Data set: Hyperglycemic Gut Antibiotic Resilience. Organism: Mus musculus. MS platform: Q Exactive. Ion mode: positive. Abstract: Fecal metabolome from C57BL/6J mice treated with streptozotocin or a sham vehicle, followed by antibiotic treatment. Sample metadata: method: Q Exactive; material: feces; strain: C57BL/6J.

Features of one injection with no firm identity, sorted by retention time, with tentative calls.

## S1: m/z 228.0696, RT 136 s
61.0110	20	C2H5S+ (loss of C8H9NO3)
70.0654	4	C4H8N+ (loss of C6H6O3S)
74.0237	3
75.0263	3
84.0445	9	C4H6NO+ (loss of C6H8O2S)
85.0284	7	C4H5O2+ (loss of C6H9NOS)
87.0265	32	C4H7S+ (loss of C6H7NO3)
96.0445	6	C5H6NO+ (loss of C5H8O2S)
97.0284	3
105.0374	4	C4H9OS+ (loss of C6H5NO2)
111.0441	3
126.0555	2
133.0321	100	C5H9O2S+ (loss of C5H5NO)
138.0549	6	C7H8NO2+ (loss of C3H6OS)
139.0394	18	C7H7O3+ (loss of C3H7NS)
141.1025	2
154.0501	7	C7H8NO3+ (loss of C3H6S)
168.0296	2
182.0451	6
200.0557	3
210.0769	2
228.0696	18	precursor
Result: Ion formula probably C10H14NO3S+. Confidence 0.83.

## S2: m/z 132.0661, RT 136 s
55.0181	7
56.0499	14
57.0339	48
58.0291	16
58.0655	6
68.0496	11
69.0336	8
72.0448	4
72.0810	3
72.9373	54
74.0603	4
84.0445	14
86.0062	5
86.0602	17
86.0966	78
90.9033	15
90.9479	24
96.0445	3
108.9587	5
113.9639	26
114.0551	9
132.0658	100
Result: Ion C5H10NO3+, likely [M+H]+ of C5H9NO3; structure open.

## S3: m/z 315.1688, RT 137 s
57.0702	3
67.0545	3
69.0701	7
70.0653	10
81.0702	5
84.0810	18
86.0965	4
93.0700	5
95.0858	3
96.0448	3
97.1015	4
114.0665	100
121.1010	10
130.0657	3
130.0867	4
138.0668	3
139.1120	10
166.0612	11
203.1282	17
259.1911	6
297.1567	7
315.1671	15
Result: Fragments with one fitting formula: 121.1010 C9H13+, 93.0700 C7H9+, 84.0810 C5H10N+, 70.0653 C4H8N+, 69.0701 C5H9+. Ranked ion formulas (unconfirmed): C13H23N4O5+ (96% of fragment height). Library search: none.

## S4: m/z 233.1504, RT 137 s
56.0498	16	C3H6N+ (loss of C7H15NO4)
57.0340	4
58.0655	9	C3H8N+ (loss of C7H13NO4)
72.0809	4
74.0602	100	C3H8NO+ (loss of C7H13NO3)
84.0445	5	C4H6NO+ (loss of C6H15NO3)
84.0811	5	C5H10N+ (loss of C5H11NO4)
85.0284	16	C4H5O2+ (loss of C6H16N2O2)
86.0318	7
86.0966	33	C5H12N+ (loss of C5H9NO4)
132.1020	19	C6H14NO2+ (loss of C4H7NO2)
148.1121	8
187.1443	9	C9H19N2O2+ (loss of CH2O2)
215.1398	5	C10H19N2O3+ (loss of H2O)
233.1485	15	precursor
Result: Ion C10H21N2O4+, likely [M+H]+ of C10H20N2O4; structure open. Likely class: Carboxylic acids and derivatives. Confidence 0.97.
Chance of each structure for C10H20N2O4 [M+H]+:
- 0.30 Threonylleucine, CC(C)CC(NC(=O)C(N)C(C)O)C(=O)O
- 0.10 Thr-Ile, CCC(C)C(NC(=O)C(N)C(C)O)C(=O)O
- 0.60 other

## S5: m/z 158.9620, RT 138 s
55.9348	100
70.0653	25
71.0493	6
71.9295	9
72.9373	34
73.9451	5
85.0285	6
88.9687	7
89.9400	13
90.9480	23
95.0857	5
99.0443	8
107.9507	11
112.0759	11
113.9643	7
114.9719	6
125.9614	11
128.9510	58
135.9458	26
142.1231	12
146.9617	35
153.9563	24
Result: Reads as inorganic or metal-containing ion. Confidence 0.80.

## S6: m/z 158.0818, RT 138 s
55.9348	28
69.0702	3
70.0653	100	C4H8N+ pyrrolinium (proline/pyrrolidine immonium)
72.9375	7
84.0811	4	C5H10N+ (loss of C2H2O3)
89.9403	3
90.9480	8
98.0603	7	C5H8NO+ (loss of C2H4O2)
111.9688	7
112.0760	56	C6H10NO+ (loss of CH2O2)
112.1125	4
116.0710	25	C5H10NO2+ (loss of C2H2O)
125.0028	4
125.9617	4
128.0709	6	C6H10NO2+ (loss of CH2O)
128.9512	17
129.9795	4
135.9458	11
140.0710	18	C7H10NO2+ (loss of H2O)
146.9614	14
153.9564	8
158.0815	18	precursor
Result: [M+H]+ of C7H11NO3, probably N-acetylproline, CC(=O)N1CCCC1C(=O)O. Likely class: Carboxylic acids and derivatives. Confidence 0.83.
Chance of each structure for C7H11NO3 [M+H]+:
- 0.83 N-acetylproline, CC(=O)N1CCCC1C(=O)O
- 0.17 other

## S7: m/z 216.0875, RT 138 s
55.0183	8	C3H3O+ (loss of C6H11NO4)
67.0546	4
70.0654	57	C4H8N+ pyrrolinium (proline/pyrrolidine immonium)
72.0812	3
84.0446	5	C4H6NO+ (loss of C5H8O4)
84.0808	4
86.0602	3
91.0544	5	C7H7+ (loss of C2H7NO5)
93.0701	8	C7H9+ (loss of C2H5NO5)
95.0865	3
96.0447	11	C5H6NO+ (loss of C4H8O4)
101.0235	19	C4H5O3+ from *C(=O)CCC(=O)O
114.0554	10	C5H8NO2+ from *N1CCCC1C(=O)O
116.0711	19	C5H10NO2+ from *N1CCCC1C(=O)O
121.0652	46	C8H9O+ (loss of CH5NO4)
124.0762	18	C7H10NO+ (loss of C2H4O4)
130.0863	4
142.0868	3
152.0708	17	C8H10NO2+ (loss of CH2O2 + H2O)
170.0814	35	C8H12NO3+ (loss of CH2O2)
198.0766	100	C9H12NO4+ (loss of H2O)
216.0865	9	precursor
Result: [M+H]+ of C9H13NO5, probably Succinyl-L-proline, O=C(O)CCC(=O)N1CCCC1C(=O)O. Likely class: Carboxylic acids and derivatives. Confidence 0.84.
Chance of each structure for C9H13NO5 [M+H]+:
- 0.84 Succinyl-L-proline, O=C(O)CCC(=O)N1CCCC1C(=O)O
- 0.16 other

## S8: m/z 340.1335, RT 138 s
69.0449	16	C3H5N2+
70.0654	14	C4H8N+
84.0809	18	C5H10N+
87.0265	11	C4H7S+
107.0494	57	C7H7O+
110.0712	6	C5H8N3+
114.0372	17	C5H8NS+
122.0605	10	C7H8NO+
126.0375	8	C6H8NS+
128.0530	11	C6H10NS+
136.0760	6	C8H10NO+
143.0642	8	C6H11N2S+ (loss of C9H11NO4)
160.0432	21	C6H10NO2S+ (loss of C9H12N2O2)
163.0872	7	C9H11N2O+ (loss of C6H11NO3S)
164.0712	5	C9H10NO2+ (loss of C6H12N2O2S)
178.0727	8
189.0697	96	C7H13N2O2S+ (loss of C8H9NO2)
224.0780	11
229.0651	12	C9H13N2O3S+ (loss of C6H9NO)
295.1110	7	C14H19N2O3S+ (loss of CH3NO)
305.0962	7	C15H17N2O3S+ (loss of H2O + NH3)
323.1064	100	C15H19N2O4S+ (loss of NH3)
Result: [M+H]+ of C15H21N3O4S; best candidate, uncertain: CC1(C)SC(CNC(=O)C(N)c2ccc(O)cc2)NC1C(=O)O. Likely class: Carboxylic acids and derivatives. Confidence 0.66.
Chance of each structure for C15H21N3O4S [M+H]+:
- 0.66 CC1(C)SC(CNC(=O)C(N)c2ccc(O)cc2)NC1C(=O)O
- 0.34 other

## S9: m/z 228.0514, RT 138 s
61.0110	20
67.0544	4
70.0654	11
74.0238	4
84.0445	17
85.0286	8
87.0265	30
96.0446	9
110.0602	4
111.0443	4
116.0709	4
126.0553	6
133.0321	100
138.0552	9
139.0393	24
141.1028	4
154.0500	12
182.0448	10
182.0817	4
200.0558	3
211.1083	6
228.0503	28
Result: Ion formula probably C9H10NO6+. A better scan would help confirm this. Much of the strong signal is not assigned to this ion.

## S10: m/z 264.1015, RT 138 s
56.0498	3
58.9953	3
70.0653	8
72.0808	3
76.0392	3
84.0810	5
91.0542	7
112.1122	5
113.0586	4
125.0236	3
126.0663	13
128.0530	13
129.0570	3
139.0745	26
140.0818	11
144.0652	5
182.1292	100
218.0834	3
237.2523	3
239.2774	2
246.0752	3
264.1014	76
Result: Fragments with one fitting formula: 140.0818 C6H10N3O+, 91.0542 C7H7+, 84.0810 C5H10N+, 70.0653 C4H8N+. Ranked ion formulas (unconfirmed): C9H18N3O4S+ (91% of fragment height). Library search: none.

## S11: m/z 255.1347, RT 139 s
69.0701	5	C5H9+ (loss of C7H10N2O4)
70.0653	33	C4H8N+ (loss of C8H11NO4)
84.0446	6	C4H6NO+ (loss of C8H13NO3)
84.0809	63	C5H10N+ (loss of C7H9NO4)
94.0653	6	C6H8N+ (loss of C6H11NO4)
95.0494	12	C6H7O+ (loss of C6H12N2O3)
103.0543	7	C8H7+ (loss of C4H12N2O4)
105.0338	100	C7H5O+ (loss of C5H14N2O3)
112.0395	14	C5H6NO2+ (loss of C7H13NO2)
126.0551	13	C6H8NO2+ (loss of C6H11NO2)
130.0865	8	C6H12NO2+ (loss of C6H7NO2)
147.0919	6	C9H11N2+ (loss of C3H8O4)
148.1124	38	C10H14N+ (loss of C2H5NO4)
150.0915	8	C9H12NO+ (loss of C3H7NO3)
175.1234	30	C11H15N2+ (loss of CH4O4)
177.0546	12	C10H9O3+ (loss of C2H10N2O)
194.0731	7
209.0961	91
209.1290	5	C11H17N2O2+ (loss of CH2O2)
219.1127	5	C12H15N2O2+ (loss of 2 H2O)
237.1236	13	C12H17N2O3+ (loss of H2O)
255.1351	40	precursor
Result: Ion C12H19N2O4+, likely [M+H]+ of C12H18N2O4; structure open. Confidence 0.75.

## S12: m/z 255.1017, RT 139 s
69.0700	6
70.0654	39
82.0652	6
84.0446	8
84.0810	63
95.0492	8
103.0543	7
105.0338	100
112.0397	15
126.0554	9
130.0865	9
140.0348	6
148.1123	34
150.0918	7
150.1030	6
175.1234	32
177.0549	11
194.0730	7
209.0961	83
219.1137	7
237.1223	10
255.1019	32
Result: Neutral losses: CH2O2 to 209.0961, C6H6 to 177.0549. Fragments with one fitting formula: 148.1123 C10H14N+, 103.0543 C8H7+, 84.0810 C5H10N+, 84.0446 C4H6NO+, 82.0652 C5H8N+, 70.0654 C4H8N+, 69.0700 C5H9+. Ranked ion formulas (unconfirmed): C8H19N2O5S+ (70% of fragment height). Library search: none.

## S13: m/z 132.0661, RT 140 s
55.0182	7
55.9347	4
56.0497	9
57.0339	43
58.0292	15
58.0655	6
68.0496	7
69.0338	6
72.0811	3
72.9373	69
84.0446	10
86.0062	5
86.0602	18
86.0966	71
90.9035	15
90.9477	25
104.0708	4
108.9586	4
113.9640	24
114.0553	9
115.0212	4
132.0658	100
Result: Ion C5H10NO3+, likely [M+H]+ of C5H9NO3; structure open.

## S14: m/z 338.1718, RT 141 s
55.0546	3
56.0498	3
60.0447	4	C2H6NO+
67.0545	6	C5H7+
69.0700	4	C5H9+
70.0652	9	C4H8N+
84.0446	3
84.0810	88	C5H10N+
85.0650	8	C5H9O+
86.0966	10	C5H12N+
95.0606	4	C5H7N2+
100.0394	3
110.0717	3
120.0810	9	C8H10N+
125.0713	12	C6H9N2O+
126.0558	4	C6H8NO2+
126.0915	8	C7H12NO+
130.0869	17	C6H12NO2+
167.0819	29	C8H11N2O2+ (loss of C8H13NO3)
235.0215	3
332.6841	3
338.1718	100	precursor
Result: Ion formula probably C16H24N3O5+. Confidence 0.72.

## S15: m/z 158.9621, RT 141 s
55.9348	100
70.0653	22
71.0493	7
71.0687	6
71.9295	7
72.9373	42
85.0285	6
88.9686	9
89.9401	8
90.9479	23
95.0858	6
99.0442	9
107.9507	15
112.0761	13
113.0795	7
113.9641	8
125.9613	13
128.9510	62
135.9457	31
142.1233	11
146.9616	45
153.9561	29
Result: Reads as inorganic or metal-containing ion. Confidence 0.80.

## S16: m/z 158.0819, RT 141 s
54.9473	4
55.9348	31
69.0701	5	C5H9+ (loss of C2H3NO3)
70.0653	100	C4H8N+ pyrrolinium (proline/pyrrolidine immonium)
72.9373	13
84.0809	7	C5H10N+ (loss of C2H2O3)
90.9480	8
98.0604	7	C5H8NO+ (loss of C2H4O2)
107.9504	4
111.9687	7
112.0760	66	C6H10NO+ (loss of CH2O2)
112.1121	4
116.0710	21	C5H10NO2+ (loss of C2H2O)
125.0030	5
125.9611	3
128.0712	8	C6H10NO2+ (loss of CH2O)
128.9511	20
135.9457	10
140.0709	20	C7H10NO2+ (loss of H2O)
146.9617	16
153.9558	11
158.0814	17	precursor
Result: [M+H]+ of C7H11NO3, probably N-acetylproline, CC(=O)N1CCCC1C(=O)O. Likely class: Carboxylic acids and derivatives. Confidence 0.83.
Chance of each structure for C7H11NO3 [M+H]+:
- 0.83 N-acetylproline, CC(=O)N1CCCC1C(=O)O
- 0.17 other

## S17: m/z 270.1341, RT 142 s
57.0701	6	C4H9+
67.0544	13	C5H7+
70.0653	19	C4H8N+
71.0493	4	C4H7O+ (loss of C9H13NO4)
72.0809	10	C4H10N+ (loss of C9H10O5)
83.0606	3
84.0808	7	C5H10N+ (loss of C8H10O5)
85.0649	22	C5H9O+ (loss of C8H11NO4)
86.0964	4	C5H12N+ (loss of C8H8O5)
95.0493	4	C6H7O+ (loss of C7H13NO4)
98.0600	3	C5H8NO+ (loss of C8H12O4)
99.0554	3
110.0714	5
125.0475	15	C6H7NO2+•
140.0709	50	C7H10NO2+ (loss of C6H10O3)
178.0855	3	C10H12NO2+ (loss of C3H8O3)
183.1500	12
197.0558	3
199.1075	3
211.1448	9
224.1277	25	C12H18NO3+ (loss of CH2O2)
270.1338	100	precursor
Result: Ion C13H20NO5+, likely [M+H]+ of C13H19NO5; structure open. A better scan would help confirm this. Confidence 0.87.

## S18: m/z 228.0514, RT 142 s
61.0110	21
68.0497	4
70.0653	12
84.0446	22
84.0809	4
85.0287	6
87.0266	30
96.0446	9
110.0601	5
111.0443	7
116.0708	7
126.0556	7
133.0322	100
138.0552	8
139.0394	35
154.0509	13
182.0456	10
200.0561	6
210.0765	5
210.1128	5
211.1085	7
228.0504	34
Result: Composition C9H10NO6+; not identified further. A better scan would help confirm this.

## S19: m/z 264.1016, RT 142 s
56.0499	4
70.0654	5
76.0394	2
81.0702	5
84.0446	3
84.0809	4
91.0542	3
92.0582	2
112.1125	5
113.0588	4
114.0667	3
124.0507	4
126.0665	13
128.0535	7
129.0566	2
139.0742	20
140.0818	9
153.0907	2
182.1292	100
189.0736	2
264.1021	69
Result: Fragments with one fitting formula: 140.0818 C6H10N3O+, 112.1125 C7H14N+, 81.0702 C6H9+, 70.0654 C4H8N+. Ranked ion formulas (unconfirmed): C9H18N3O4S+ (100% of fragment height). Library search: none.

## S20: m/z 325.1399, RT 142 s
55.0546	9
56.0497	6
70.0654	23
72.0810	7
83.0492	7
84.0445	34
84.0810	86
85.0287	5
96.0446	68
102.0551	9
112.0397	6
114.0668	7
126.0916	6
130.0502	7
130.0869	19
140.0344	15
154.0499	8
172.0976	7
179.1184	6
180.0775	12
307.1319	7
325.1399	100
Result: Ranked ion formulas (unconfirmed): C15H21N2O6+ (96% of fragment height). Top candidate: [M+H]+ of C15H20N2O6. Under C15H21N2O6+: fragment formulas: 179.1184 C10H15N2O+, 172.0976 C8H14NO3+, 154.0499 C7H8NO3+, 140.0344 C6H6NO3+, 130.0869 C6H12NO2+, 130.0502 C5H8NO3+, 126.0916 C7H12NO+, 112.0397 C5H6NO2+, 102.0551 C4H8NO2+, 96.0446 C5H6NO+, 85.0287 C4H5O2+, 84.0810 C5H10N+, 84.0445 C4H6NO+, 83.0492 C5H7O+, 72.0810 C4H10N+, 70.0654 C4H8N+, 56.0497 C3H6N+, 55.0546 C4H7+. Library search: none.

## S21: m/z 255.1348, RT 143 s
57.0703	6	C4H9+ (loss of C8H10N2O4)
69.0700	9	C5H9+ (loss of C7H10N2O4)
70.0654	35	C4H8N+ (loss of C8H11NO4)
82.0653	9	C5H8N+ (loss of C7H11NO4)
84.0445	6	C4H6NO+ (loss of C8H13NO3)
84.0810	64	C5H10N+ (loss of C7H9NO4)
94.0653	8	C6H8N+ (loss of C6H11NO4)
95.0494	10	C6H7O+ (loss of C6H12N2O3)
105.0338	100	C7H5O+ (loss of C5H14N2O3)
112.0397	11	C5H6NO2+ (loss of C7H13NO2)
126.0552	11	C6H8NO2+ (loss of C6H11NO2)
130.0865	9	C6H12NO2+ (loss of C6H7NO2)
148.1125	46	C10H14N+ (loss of C2H5NO4)
150.0920	12	C9H12NO+ (loss of C3H7NO3)
158.0967	8	C11H12N+ (loss of CH7NO4)
175.1236	41	C11H15N2+ (loss of CH4O4)
177.0546	16	C10H9O3+ (loss of C2H10N2O)
194.0728	9
209.0963	83
219.1133	8	C12H15N2O2+ (loss of 2 H2O)
237.1236	13	C12H17N2O3+ (loss of H2O)
255.1348	42	precursor
Result: Ion C12H19N2O4+, likely [M+H]+ of C12H18N2O4; structure open. Confidence 0.75.

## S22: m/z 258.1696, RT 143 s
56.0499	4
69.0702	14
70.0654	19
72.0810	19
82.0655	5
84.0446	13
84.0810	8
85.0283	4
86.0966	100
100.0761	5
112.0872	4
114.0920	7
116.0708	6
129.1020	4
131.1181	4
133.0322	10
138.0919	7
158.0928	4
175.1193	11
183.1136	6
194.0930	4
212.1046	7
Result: Fragments with one fitting formula: 138.0919 C8H12NO+, 116.0708 C5H10NO2+, 114.0920 C6H12NO+, 86.0966 C5H12N+, 84.0810 C5H10N+, 84.0446 C4H6NO+, 72.0810 C4H10N+, 70.0654 C4H8N+, 69.0702 C5H9+. Ranked ion formulas (unconfirmed): C13H24NO4+ (73% of fragment height). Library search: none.
